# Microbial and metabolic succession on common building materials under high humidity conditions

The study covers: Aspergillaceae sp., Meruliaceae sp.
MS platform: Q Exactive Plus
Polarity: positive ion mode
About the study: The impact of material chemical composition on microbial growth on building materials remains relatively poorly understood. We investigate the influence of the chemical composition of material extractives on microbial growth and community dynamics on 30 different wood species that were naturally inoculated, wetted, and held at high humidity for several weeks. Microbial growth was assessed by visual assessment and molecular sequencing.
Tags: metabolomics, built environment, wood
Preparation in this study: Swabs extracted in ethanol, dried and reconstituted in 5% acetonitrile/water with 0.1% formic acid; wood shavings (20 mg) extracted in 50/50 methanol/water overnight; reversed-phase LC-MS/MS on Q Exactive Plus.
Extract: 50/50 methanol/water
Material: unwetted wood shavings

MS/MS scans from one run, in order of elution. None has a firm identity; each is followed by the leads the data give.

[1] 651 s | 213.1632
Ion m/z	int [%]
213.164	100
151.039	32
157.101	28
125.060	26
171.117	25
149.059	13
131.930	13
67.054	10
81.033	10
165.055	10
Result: Best ion formula, uncertain: C16H21+. The call may need more than this one scan.

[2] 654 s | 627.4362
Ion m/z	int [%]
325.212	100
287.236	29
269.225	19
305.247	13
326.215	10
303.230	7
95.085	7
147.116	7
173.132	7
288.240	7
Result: Best ion formula, uncertain: C40H60NaO4+. This ion alone may not settle the call.
Annotated peaks: 95.085: C7H11+; 147.116: C11H15+; 173.132: C13H17+; 269.225: C20H29+; 287.236: C20H31O+; 303.230: C20H31O2+; 305.247: C20H33O2+; 325.212: C20H30NaO2+

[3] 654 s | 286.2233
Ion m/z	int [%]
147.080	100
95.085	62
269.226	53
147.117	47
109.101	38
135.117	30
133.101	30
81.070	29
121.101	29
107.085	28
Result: Low-mass fragments fit 147.117 C11H15+, 135.117 C10H15+, 133.101 C10H13+, 121.101 C9H13+, 109.101 C8H13+, 107.085 C8H11+, 95.085 C7H11+, 81.070 C6H9+.
